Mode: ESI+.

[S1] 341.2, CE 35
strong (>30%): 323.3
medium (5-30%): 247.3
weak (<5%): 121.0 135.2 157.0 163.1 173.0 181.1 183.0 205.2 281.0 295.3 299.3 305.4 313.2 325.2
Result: Ion formula probably C23H33O2+. The call may need more than this one scan. Observed at 5208 s.

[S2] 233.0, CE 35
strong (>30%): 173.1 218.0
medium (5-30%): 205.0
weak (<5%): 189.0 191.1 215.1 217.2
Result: Composition C12H9O5+; not identified further. This scan alone may not settle the call. Observed at 5208 s.

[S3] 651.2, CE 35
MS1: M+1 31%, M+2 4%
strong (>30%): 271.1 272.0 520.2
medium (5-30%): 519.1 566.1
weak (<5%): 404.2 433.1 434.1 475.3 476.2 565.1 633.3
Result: Ion formula probably C29H31O17+. The call may need more than this one scan. Observed at 5215 s.

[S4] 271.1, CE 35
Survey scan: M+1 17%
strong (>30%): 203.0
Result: Composition C16H15O4+; not identified further. This scan alone may not settle the call. Observed at 5217 s.

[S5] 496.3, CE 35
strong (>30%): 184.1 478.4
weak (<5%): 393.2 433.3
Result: Ion formula probably C24H51NO7P+. This scan alone may not settle the call. Observed at 5232 s.

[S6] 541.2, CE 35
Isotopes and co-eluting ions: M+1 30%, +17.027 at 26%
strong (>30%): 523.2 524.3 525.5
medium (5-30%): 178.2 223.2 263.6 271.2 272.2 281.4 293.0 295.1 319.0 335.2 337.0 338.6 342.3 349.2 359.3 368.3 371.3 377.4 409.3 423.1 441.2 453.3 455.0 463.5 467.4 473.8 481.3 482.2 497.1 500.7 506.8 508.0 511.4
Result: Ion formula probably C32H29O8+. This ion alone may not settle the call. Observed at 5239 s.

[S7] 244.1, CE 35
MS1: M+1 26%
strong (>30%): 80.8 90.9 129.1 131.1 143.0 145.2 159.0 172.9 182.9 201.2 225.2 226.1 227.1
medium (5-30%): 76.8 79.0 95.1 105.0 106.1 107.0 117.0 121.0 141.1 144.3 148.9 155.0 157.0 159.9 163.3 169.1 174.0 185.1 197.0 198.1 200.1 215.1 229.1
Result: Ion formula probably C13H10NO4+. This ion alone may not settle the call. Observed at 5241 s.

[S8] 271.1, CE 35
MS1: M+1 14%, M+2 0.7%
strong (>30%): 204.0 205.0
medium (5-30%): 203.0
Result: Ion formula probably C16H15O4+. This scan alone may not settle the call. Observed at 5242 s.

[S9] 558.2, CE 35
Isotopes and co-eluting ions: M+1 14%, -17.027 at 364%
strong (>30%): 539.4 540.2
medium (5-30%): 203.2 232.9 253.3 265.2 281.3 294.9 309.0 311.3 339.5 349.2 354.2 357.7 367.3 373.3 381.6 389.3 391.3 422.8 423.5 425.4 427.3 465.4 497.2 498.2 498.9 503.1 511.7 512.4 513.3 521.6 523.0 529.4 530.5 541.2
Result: Ion formula probably C32H32NO8+. This ion alone may not settle the call. Observed at 5249 s.

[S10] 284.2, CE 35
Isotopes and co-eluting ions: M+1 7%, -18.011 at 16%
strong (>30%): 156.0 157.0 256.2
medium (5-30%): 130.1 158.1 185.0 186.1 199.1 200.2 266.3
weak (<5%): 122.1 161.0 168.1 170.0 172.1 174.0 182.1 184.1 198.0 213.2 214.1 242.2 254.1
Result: Composition C19H26NO+; not identified further. This scan alone may not settle the call. Observed at 5250 s.

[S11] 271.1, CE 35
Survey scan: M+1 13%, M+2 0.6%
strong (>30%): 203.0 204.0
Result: Ion formula probably C16H15O4+. This scan alone may not settle the call. Observed at 5254 s.

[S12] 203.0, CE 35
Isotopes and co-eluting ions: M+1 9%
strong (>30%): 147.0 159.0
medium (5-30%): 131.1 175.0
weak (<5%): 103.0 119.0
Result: Composition C11H7O4+; not identified further. This scan alone may not settle the call. Observed at 5256 s.

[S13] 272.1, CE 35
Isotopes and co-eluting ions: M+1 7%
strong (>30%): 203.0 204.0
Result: Ion formula probably C16H15O4+. The selected precursor is its M+1 isotope peak. Observed at 5258 s.

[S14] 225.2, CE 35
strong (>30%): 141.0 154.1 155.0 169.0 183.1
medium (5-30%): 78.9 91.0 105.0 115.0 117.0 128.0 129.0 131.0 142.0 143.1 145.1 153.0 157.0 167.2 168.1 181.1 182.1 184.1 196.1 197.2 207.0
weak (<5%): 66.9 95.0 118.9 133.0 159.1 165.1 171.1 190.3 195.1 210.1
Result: Ion formula probably C17H21+. The call may need more than this one scan. The spectrum may be mixed. Observed at 5260 s.

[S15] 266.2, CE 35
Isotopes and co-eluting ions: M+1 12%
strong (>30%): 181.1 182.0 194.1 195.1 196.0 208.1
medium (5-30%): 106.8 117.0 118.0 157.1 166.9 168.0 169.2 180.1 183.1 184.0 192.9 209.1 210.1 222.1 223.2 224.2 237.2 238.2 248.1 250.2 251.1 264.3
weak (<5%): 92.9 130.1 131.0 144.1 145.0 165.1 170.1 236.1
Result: Ion formula probably C19H24N+. This ion alone may not settle the call. Observed at 5263 s.

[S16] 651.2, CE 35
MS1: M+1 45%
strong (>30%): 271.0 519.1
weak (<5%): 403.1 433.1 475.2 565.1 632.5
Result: Composition C29H31O17+; not identified further. This scan alone may not settle the call. Confidence 0.98. Observed at 5268 s.

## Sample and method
Listed for the study as a whole: Petroselinum crispum, blank sample
Instrument: LTQ-FT (Thermo Fisher Scientific)
Sample metadata: tissue: shoot; organism: Petroselinum crispum; cultivar: Paramount
Title: LC-MS analysis of parsley
